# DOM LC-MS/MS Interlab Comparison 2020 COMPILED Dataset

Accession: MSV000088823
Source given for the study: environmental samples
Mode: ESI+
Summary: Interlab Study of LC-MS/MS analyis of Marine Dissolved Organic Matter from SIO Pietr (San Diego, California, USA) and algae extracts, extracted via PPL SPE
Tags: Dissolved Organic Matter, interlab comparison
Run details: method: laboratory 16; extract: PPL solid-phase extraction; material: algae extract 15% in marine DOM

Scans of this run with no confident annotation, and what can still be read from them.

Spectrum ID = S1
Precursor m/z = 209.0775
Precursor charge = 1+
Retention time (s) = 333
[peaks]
79.0539;13% = C6H7+
83.0488;18% = C5H7O+
93.0694;34% = C7H9+
105.0694;15% = C8H9+
107.0851;34% = C8H11+
109.0645;15% = C7H9O+
121.0643;40% = C8H9O+ (CH5NaO3 lost)
121.1007;33%
131.0849;17%
135.0798;52% = C9H11O+ (H3NaO3 lost)
135.1160;13%
145.1007;15%
149.0592;41% = C9H9O2+ (H5NaO2 lost)
149.0955;83%
163.0746;36%
163.1110;35%
167.0694;13% = C9H11O3+ (H3NaO lost)
177.0900;23%
181.0852;28%
191.0683;17% = C9H12NaO3+ (H2O lost)
191.1055;27%
209.0785;100% = C9H14NaO4+ (precursor)
END
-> Tentative composition C9H14NaO4+.

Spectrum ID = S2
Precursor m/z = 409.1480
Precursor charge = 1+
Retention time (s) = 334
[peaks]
83.0488;19% = C5H7O+
201.0899;19% = C13H13O2+
213.0908;18% = C14H13O2+
215.1056;18% = C14H15O2+
241.1219;22% = C16H17O2+
243.0995;23%
257.1157;23% = C16H17O3+
271.0950;20% = C16H15O4+
285.1115;36% = C17H17O4+
299.1272;18% = C18H19O4+
303.1224;26% = C17H19O5+
313.1056;21% = C18H17O5+ (C2H8O4 lost)
317.1389;22%
331.1176;27% = C18H19O6+ (C2H6O3 lost)
345.1328;25% = C19H21O6+ (CH2O2 + H2O lost)
349.1313;26%
359.1117;18% = C19H19O7+ (CH6O2 lost)
363.1435;29% = C19H23O7+ (CH2O2 lost)
373.1265;21% = C20H21O7+ (2 H2O lost)
377.1281;34%
391.1364;48%
409.1483;100% = C20H25O9+ (precursor)
END
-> C20H25O9+; most likely C20H24O9 as [M+H]+. No structure assigned.

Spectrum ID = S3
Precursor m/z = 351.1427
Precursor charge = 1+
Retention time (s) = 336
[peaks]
185.0953;23% = C13H13O+
189.0906;24% = C12H13O2+
199.1111;23% = C14H15O+
201.0903;22% = C13H13O2+
203.1060;25% = C13H15O2+
213.0898;22% = C14H13O2+
217.1207;22%
227.1055;30% = C15H15O2+
231.0997;30%
245.0795;22% = C14H13O4+
245.1158;34% = C15H17O3+
255.1005;21% = C16H15O3+ (C2H8O4 lost)
259.1317;29% = C16H19O3+ (C2H4O4 lost)
273.1119;30% = C16H17O4+ (C2H6O3 lost)
287.1267;46% = C17H19O4+ (CH2O2 + H2O lost)
291.1241;22%
305.1378;44% = C17H21O5+ (CH2O2 lost)
315.1213;23% = C18H19O5+ (2 H2O lost)
319.1203;26%
319.8914;25%
333.1339;52%
351.1447;100% = C18H23O7+ (precursor)
END
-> C18H23O7+; most likely C18H22O7 as [M+H]+. No structure assigned.
Chance of each structure for C18H22O7 [M+H]+: CCc1oc(=O)cc2c1CC1OC(=O)C3(C)C(O)C(O)C(O)C2(C)C13, p=5%; CC1C(=O)OC2CC34C5CC(C(C)(C)C)C3C(=O)OC4(C(=O)O5)C21O, p=5%; CC(C)C1OC(=O)C2=C1C(O)C1OC(=O)C3(C)C(O)C4OC4C2(C)C13, p=5%; not listed, p=85%

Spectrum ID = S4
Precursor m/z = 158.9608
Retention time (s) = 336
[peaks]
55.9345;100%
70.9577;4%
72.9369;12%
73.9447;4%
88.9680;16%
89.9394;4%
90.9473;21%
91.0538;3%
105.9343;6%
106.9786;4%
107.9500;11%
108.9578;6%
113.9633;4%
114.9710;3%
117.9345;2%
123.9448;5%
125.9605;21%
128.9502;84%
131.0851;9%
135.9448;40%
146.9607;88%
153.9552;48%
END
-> Reads as inorganic or metal-containing ion.

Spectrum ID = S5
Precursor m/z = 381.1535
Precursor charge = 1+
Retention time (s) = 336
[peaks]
187.1109;23% = C13H15O+
189.0902;29% = C12H13O2+
201.0899;28% = C13H13O2+
215.1056;30% = C14H15O2+
229.0847;26% = C14H13O3+
229.1204;30%
243.0993;28%
257.0776;23%
257.1157;43% = C16H17O3+
275.1243;31%
285.1117;29% = C17H17O4+ (C2H8O4 lost)
289.1088;27%
299.1266;24% = C18H19O4+ (CH6O4 lost)
303.1218;40% = C17H19O5+ (C2H6O3 lost)
317.1378;34% = C18H21O5+ (CH2O2 + H2O lost)
321.1337;31%
335.1111;24% = C17H19O7+ (C2H6O lost)
335.1470;27% = C18H23O6+ (CH2O2 lost)
345.1316;27% = C19H21O6+ (2 H2O lost)
349.1359;56%
363.1456;54%
381.1541;100% = C19H25O8+ (precursor)
END
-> C19H25O8+; most likely C19H24O8 as [M+H]+. No structure assigned.

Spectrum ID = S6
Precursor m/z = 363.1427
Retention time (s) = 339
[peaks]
185.0959;17% = C13H13O+
199.1109;19% = C14H15O+
201.0896;17% = C13H13O2+
211.1114;19% = C15H15O+
215.1051;21% = C14H15O2+
229.0829;19%
229.1206;27%
239.1062;15% = C16H15O2+
243.0986;19%
257.0901;50%
257.1171;24% = C16H17O3+
271.0952;17% = C16H15O4+ (C3H8O3 lost)
271.1324;22% = C17H19O3+ (C2H4O4 lost)
285.1115;28% = C17H17O4+ (C2H6O3 lost)
299.1275;29% = C18H19O4+ (CH2O2 + H2O lost)
303.1250;27%
317.1379;35% = C18H21O5+ (CH2O2 lost)
327.1218;16% = C19H19O5+ (2 H2O lost)
331.1255;40%
345.1335;39% = C19H21O6+ (H2O lost)
345.1735;22%
363.1464;100% = C19H23O7+ (precursor)
END
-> C19H23O7+; most likely C19H22O7 as [M+H]+. No structure assigned.
Chance of each structure for C19H22O7 [M+H]+: Nagilactone C, CC(C)c1oc(=O)cc2c1C(O)C1OC(=O)C3(C)C(O)C4OC4C2(C)C13, p=14%; not listed, p=86%

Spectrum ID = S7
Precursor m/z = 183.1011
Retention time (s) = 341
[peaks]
55.0180;11% = C3H3O+
67.0541;32% = C5H7+
69.0697;10% = C5H9+
81.0695;26% = C6H9+
91.0538;46% = C7H7+ (C3H8O3 lost)
93.0695;40% = C7H9+ (C3H6O3 lost)
95.0487;17% = C6H7O+ (C4H8O2 lost)
95.0851;71% = C7H11+ (C3H4O3 lost)
105.0694;13% = C8H9+ (C2H6O3 lost)
107.0850;17% = C8H11+ (C2H4O3 lost)
109.0643;41% = C7H9O+ (C3H6O2 lost)
109.1007;74% = C8H13+ (C2H2O3 lost)
119.0850;100% = C9H11+ (CH2O2 + H2O lost)
123.0799;42% = C8H11O+ (C2H4O2 lost)
123.1162;21%
133.1006;10%
137.0955;59% = C9H13O+ (CH2O2 lost)
147.0797;12% = C10H11O+ (2 H2O lost)
155.9740;21%
165.0903;15% = C10H13O2+ (H2O lost)
177.9556;12%
183.1006;30% = C10H15O3+ (precursor)
END
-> Ion formula C10H15O3+; adduct and structure open. This scan alone may not settle the call.

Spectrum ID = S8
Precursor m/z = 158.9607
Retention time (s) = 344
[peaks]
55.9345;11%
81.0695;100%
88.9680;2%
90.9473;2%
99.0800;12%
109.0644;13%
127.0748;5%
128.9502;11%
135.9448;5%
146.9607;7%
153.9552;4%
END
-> Reads as inorganic or metal-containing ion. This scan alone may not settle the call.

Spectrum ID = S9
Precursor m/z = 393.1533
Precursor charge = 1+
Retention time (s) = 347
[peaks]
171.1161;17% = C13H15+
173.0951;15% = C12H13O+
213.0899;19% = C14H13O2+
227.1054;24% = C15H15O2+
241.1208;21% = C16H17O2+
255.1000;23% = C16H15O3+
269.1162;25% = C17H17O3+
273.1119;18% = C16H17O4+
283.1314;18% = C18H19O3+
287.0911;16% = C16H15O5+
287.1263;22% = C17H19O4+
297.1109;15% = C18H17O4+ (C2H8O4 lost)
301.1424;19% = C18H21O4+ (C2H4O4 lost)
311.1261;17% = C19H19O4+ (CH6O4 lost)
315.1228;24% = C18H19O5+ (C2H6O3 lost)
329.1370;23% = C19H21O5+ (CH2O2 + H2O lost)
333.1350;19%
347.1488;29% = C19H23O6+ (CH2O2 lost)
357.1309;15%
361.1327;23%
375.1464;37%
393.1544;100% = C20H25O8+ (precursor)
END
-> C20H25O8+; most likely C20H24O8 as [M+H]+. No structure assigned.

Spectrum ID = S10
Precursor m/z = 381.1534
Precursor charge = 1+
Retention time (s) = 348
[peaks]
123.0801;27% = C8H11O+
164.0699;79%
173.0949;28% = C12H13O+
187.1110;28% = C13H15O+
196.0961;62%
201.0904;26% = C13H13O2+
215.1055;33% = C14H15O2+
229.1214;35% = C15H17O2+
243.0994;36%
257.1158;43% = C16H17O3+
271.0970;27%
275.1254;32%
285.1107;39% = C17H17O4+ (C2H8O4 lost)
289.1081;36%
303.1223;43% = C17H19O5+ (C2H6O3 lost)
317.1398;31%
331.1190;27%
335.1469;31% = C18H23O6+ (CH2O2 lost)
345.1312;30%
349.1345;54%
363.1429;51% = C19H23O7+ (H2O lost)
381.1544;100% = C19H25O8+ (precursor)
END
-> C19H25O8+; most likely C19H24O8 as [M+H]+. No structure assigned.

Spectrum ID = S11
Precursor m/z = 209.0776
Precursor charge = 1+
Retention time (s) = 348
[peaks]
93.0695;15% = C7H9+
95.0486;7% = C6H7O+
107.0851;17% = C8H11+
109.0644;11% = C7H9O+
121.0643;18% = C8H9O+ (CH5NaO3 lost)
121.1008;13%
123.0798;8% = C8H11O+ (CH3NaO3 lost)
125.0593;8% = C7H9O2+ (C2H5NaO2 lost)
131.0848;7%
135.0799;21% = C9H11O+ (H3NaO3 lost)
145.1006;10%
149.0592;25% = C9H9O2+ (H5NaO2 lost)
149.0956;36%
163.0748;15%
163.1108;18%
167.0697;8% = C9H11O3+ (H3NaO lost)
173.0953;9%
177.0535;7%
177.0893;9%
181.0851;7%
191.1056;32%
209.0780;100% = C9H14NaO4+ (precursor)
END
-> Tentative composition C9H14NaO4+.

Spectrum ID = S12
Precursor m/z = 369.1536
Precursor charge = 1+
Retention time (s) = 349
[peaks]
107.0850;57% = C8H11+
109.0645;51% = C7H9O+
159.0795;55% = C11H11O+
161.0955;50% = C11H13O+
167.0558;100%
175.0748;55% = C11H11O2+
189.0900;56% = C12H13O2+
203.1063;70% = C13H15O2+
217.0846;70% = C13H13O3+
231.0998;71%
245.0804;58%
245.1159;89% = C15H17O3+
273.1133;72%
287.1286;56%
291.1246;80%
299.0605;70%
305.1391;55%
309.1010;55%
319.1196;70%
333.1349;55%
337.0954;85%
351.1443;82%
END
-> C18H25O8+; most likely C18H24O8 as [M+H]+. No structure assigned.

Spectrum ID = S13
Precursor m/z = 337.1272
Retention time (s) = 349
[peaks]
145.1005;24% = C11H13+
161.0954;25% = C11H13O+
173.0952;29% = C12H13O+
185.0950;25% = C13H13O+
187.1106;29% = C13H15O+
189.0901;35% = C12H13O2+
199.1110;26% = C14H15O+
203.1056;37% = C13H15O2+
213.0900;37% = C14H13O2+
217.0845;37% = C13H13O3+
217.1210;33% = C14H17O2+
231.0997;52%
245.1153;33%
259.0945;39%
273.1114;40% = C16H17O4+ (CH2O2 + H2O lost)
273.1471;27%
277.1072;34% = C15H17O5+ (C2H4O2 lost)
291.1217;42% = C16H19O5+ (CH2O2 lost)
305.1001;24%
319.1176;34% = C17H19O6+ (H2O lost)
319.1536;38%
337.1282;100% = C17H21O7+ (precursor)
END
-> Tentative composition C17H21O7+.

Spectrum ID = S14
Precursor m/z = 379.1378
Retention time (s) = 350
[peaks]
185.0954;18% = C13H13O+
213.0904;20% = C14H13O2+
215.1056;21% = C14H15O2+
227.1056;23% = C15H15O2+
241.1214;19% = C16H17O2+
245.1146;22%
255.1003;18% = C16H15O3+
269.1163;18% = C17H17O3+
273.1112;28% = C16H17O4+
287.1273;33% = C17H19O4+ (C2H4O4 lost)
301.1070;25% = C17H17O5+ (C2H6O3 lost)
301.1429;18% = C18H21O4+ (CH2O4 lost)
315.1216;28% = C18H19O5+ (CH2O2 + H2O lost)
315.1580;24%
319.1176;21% = C17H19O6+ (C2H4O2 lost)
329.1037;18%
333.1324;30% = C18H21O6+ (CH2O2 lost)
343.1187;18%
347.1165;28%
361.1250;31%
361.1677;22%
379.1377;100% = C19H23O8+ (precursor)
END
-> C19H23O8+; most likely C19H22O8 as [M+H]+. No structure assigned.

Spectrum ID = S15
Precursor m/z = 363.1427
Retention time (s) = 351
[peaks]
157.1006;17% = C12H13+
166.0855;20%
173.0955;18% = C12H13O+
197.0953;18% = C14H13O+
201.0900;19% = C13H13O2+
211.1114;22% = C15H15O+
215.1058;22% = C14H15O2+
229.1204;25%
243.1002;27% = C15H15O3+
257.0903;46%
257.1173;27% = C16H17O3+
271.1328;22% = C17H19O3+ (C2H4O4 lost)
285.1116;32% = C17H17O4+ (C2H6O3 lost)
289.1482;18%
299.1276;28% = C18H19O4+ (CH2O2 + H2O lost)
303.1237;31%
317.1374;41% = C18H21O5+ (CH2O2 lost)
331.1247;39%
345.1329;38% = C19H21O6+ (H2O lost)
345.1701;20%
345.2166;19%
363.1441;100% = C19H23O7+ (precursor)
END
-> C19H23O7+; most likely C19H22O7 as [M+H]+. No structure assigned.
Chance of each structure for C19H22O7 [M+H]+: Nagilactone C, CC(C)c1oc(=O)cc2c1C(O)C1OC(=O)C3(C)C(O)C4OC4C2(C)C13, p=13%; not listed, p=87%

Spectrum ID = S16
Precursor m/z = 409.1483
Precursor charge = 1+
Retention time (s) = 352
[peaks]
83.0488;22% = C5H7O+
95.0487;19% = C6H7O+
173.0949;19% = C12H13O+
215.1060;23% = C14H15O2+
229.0856;20% = C14H13O3+
241.1212;19% = C16H17O2+
243.0991;21%
257.1160;24% = C16H17O3+
271.0954;21% = C16H15O4+
285.1103;26%
299.1269;19% = C18H19O4+
303.1233;20%
313.1057;25% = C18H17O5+ (C2H8O4 lost)
317.1376;22% = C18H21O5+ (C2H4O4 lost)
331.1170;37% = C18H19O6+ (C2H6O3 lost)
345.1318;27% = C19H21O6+ (CH2O2 + H2O lost)
349.1303;22%
359.1109;27% = C19H19O7+ (CH6O2 lost)
363.1407;30%
377.1254;40%
391.1346;37%
409.1464;100% = C20H25O9+ (precursor)
END
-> C20H25O9+; most likely C20H24O9 as [M+H]+. No structure assigned.

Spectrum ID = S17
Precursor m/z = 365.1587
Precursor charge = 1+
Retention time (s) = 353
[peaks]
185.0953;31% = C13H13O+
199.1108;36% = C14H15O+
213.0901;39% = C14H13O2+
215.1056;29% = C14H15O2+
217.1204;29%
227.1054;36% = C15H15O2+
231.1001;31% = C14H15O3+
241.1214;38% = C16H17O2+
245.1164;37% = C15H17O3+
259.0960;38% = C15H15O4+
259.1326;37% = C16H19O3+
273.1118;39% = C16H17O4+ (C3H8O3 lost)
287.0909;39% = C16H15O5+ (C3H10O2 lost)
287.1273;45% = C17H19O4+ (C2H6O3 lost)
301.1430;55% = C18H21O4+ (CH2O2 + H2O lost)
319.1176;33% = C17H19O6+ (C2H6O lost)
329.1378;35% = C19H21O5+ (2 H2O lost)
333.1396;43%
347.1107;31%
347.1493;62% = C19H23O6+ (H2O lost)
347.2307;79%
365.1620;100% = C19H25O7+ (precursor)
END
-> C19H25O7+; most likely C19H24O7 as [M+H]+. No structure assigned.
Chance of each structure for C19H24O7 [M+H]+: Nagilactone B, CC(C)c1oc(=O)cc2c1C(O)C1OC(=O)C3(C)CC(O)C(O)C2(C)C13, p=19%; CC(C)c1oc(=O)cc2c1C(O)C1OC(=O)C3(C)C(O)C(O)CC2(C)C13, p=3%; not listed, p=78%

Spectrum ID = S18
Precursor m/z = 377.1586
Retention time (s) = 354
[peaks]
201.0897;18% = C13H13O2+
211.1110;18% = C15H15O+
215.1059;21% = C14H15O2+
225.0903;20% = C15H13O2+
229.1210;18% = C15H17O2+
239.1069;21% = C16H15O2+
243.1001;22% = C15H15O3+
253.1220;20% = C17H17O2+
257.1159;26% = C16H17O3+
271.1002;20%
271.1299;27%
285.1119;20% = C17H17O4+ (C3H8O3 lost)
285.1471;18% = C18H21O3+ (C2H4O4 lost)
299.1266;30% = C18H19O4+ (C2H6O3 lost)
313.1416;38% = C19H21O4+ (CH2O2 + H2O lost)
317.1396;23%
331.1160;22% = C18H19O6+ (C2H6O lost)
331.1533;34% = C19H23O5+ (CH2O2 lost)
341.1373;19% = C20H21O5+ (2 H2O lost)
345.1367;23%
359.1483;44% = C20H23O6+ (H2O lost)
377.1603;100% = C20H25O7+ (precursor)
END
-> C20H25O7+; most likely C20H24O7 as [M+H]+. No structure assigned.

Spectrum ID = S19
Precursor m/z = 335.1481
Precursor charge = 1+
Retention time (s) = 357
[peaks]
159.0798;25% = C11H11O+
173.0952;30% = C12H13O+
187.0748;25% = C12H11O2+
187.1109;32% = C13H15O+
201.0902;33% = C13H13O2+
203.1059;23% = C13H15O2+
211.1111;24% = C15H15O+
215.1057;37% = C14H15O2+
229.0851;32% = C14H13O3+
229.1208;46% = C15H17O2+
243.0995;29%
243.1366;34% = C16H19O2+ (C2H4O4 lost)
257.1156;30% = C16H17O3+ (C2H6O3 lost)
261.1092;25%
271.1316;38% = C17H19O3+ (CH2O2 + H2O lost)
275.1284;31%
289.1062;26% = C16H17O5+ (C2H6O lost)
289.1424;58% = C17H21O4+ (CH2O2 lost)
299.1264;24% = C18H19O4+ (2 H2O lost)
303.1288;25%
317.1376;51% = C18H21O5+ (H2O lost)
335.1499;100% = C18H23O6+ (precursor)
END
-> C18H23O6+; most likely C18H22O6 as [M+H]+. No structure assigned.

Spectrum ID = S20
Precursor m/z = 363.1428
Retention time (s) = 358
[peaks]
157.1003;19% = C12H13+
201.0905;21% = C13H13O2+
211.1108;26% = C15H15O+
215.1061;24% = C14H15O2+
225.1260;19% = C16H17O+
229.1204;23%
239.1054;23% = C16H15O2+
243.0999;24%
243.1366;21% = C16H19O2+
257.0881;22%
257.1166;32% = C16H17O3+
271.1034;28%
271.1328;27% = C17H19O3+ (C2H4O4 lost)
285.1112;27% = C17H17O4+ (C2H6O3 lost)
285.1475;18% = C18H21O3+ (CH2O4 lost)
299.1273;25% = C18H19O4+ (CH2O2 + H2O lost)
303.1263;29%
317.1371;43% = C18H21O5+ (CH2O2 lost)
331.1242;45%
345.1328;35% = C19H21O6+ (H2O lost)
345.1698;18%
363.1439;100% = C19H23O7+ (precursor)
END
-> C19H23O7+; most likely C19H22O7 as [M+H]+. No structure assigned.
Chance of each structure for C19H22O7 [M+H]+: Nagilactone C, CC(C)c1oc(=O)cc2c1C(O)C1OC(=O)C3(C)C(O)C4OC4C2(C)C13, p=12%; not listed, p=88%

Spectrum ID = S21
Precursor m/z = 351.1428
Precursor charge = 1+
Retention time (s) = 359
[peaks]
145.1007;31% = C11H13+
173.0956;26% = C12H13O+
185.0955;22% = C13H13O+
187.1112;21% = C13H15O+
199.1109;25% = C14H15O+
203.1059;24% = C13H15O2+
217.0844;22%
217.1211;30% = C14H17O2+
227.1059;31% = C15H15O2+
231.1003;27% = C14H15O3+
245.1164;35% = C15H17O3+
259.0963;26% = C15H15O4+ (C3H8O3 lost)
259.1313;31% = C16H19O3+ (C2H4O4 lost)
273.1118;34% = C16H17O4+ (C2H6O3 lost)
279.9449;56%
287.1269;44% = C17H19O4+ (CH2O2 + H2O lost)
290.9611;32%
291.1233;30%
305.1378;40% = C17H21O5+ (CH2O2 lost)
319.1215;21%
333.1328;42% = C18H21O6+ (H2O lost)
351.1436;100% = C18H23O7+ (precursor)
END
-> C18H23O7+; most likely C18H22O7 as [M+H]+. No structure assigned.

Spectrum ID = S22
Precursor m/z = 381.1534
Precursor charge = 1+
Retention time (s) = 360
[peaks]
173.0952;28% = C12H13O+
187.1108;28% = C13H15O+
201.0900;28% = C13H13O2+
215.1058;31% = C14H15O2+
229.1208;30% = C15H17O2+
243.1004;31% = C15H15O3+
257.1158;40% = C16H17O3+
261.1113;27% = C15H17O4+
271.0959;24% = C16H15O4+
275.1278;33% = C16H19O4+
285.1106;40% = C17H17O4+ (C2H8O4 lost)
289.1080;26%
289.1387;23%
303.1218;42% = C17H19O5+ (C2H6O3 lost)
317.1372;44% = C18H21O5+ (CH2O2 + H2O lost)
321.1339;24%
331.1180;26% = C18H19O6+ (CH6O2 lost)
335.1488;34% = C18H23O6+ (CH2O2 lost)
345.1311;30%
349.1335;45%
363.1423;53% = C19H23O7+ (H2O lost)
381.1558;100% = C19H25O8+ (precursor)
END
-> C19H25O8+; most likely C19H24O8 as [M+H]+. No structure assigned.
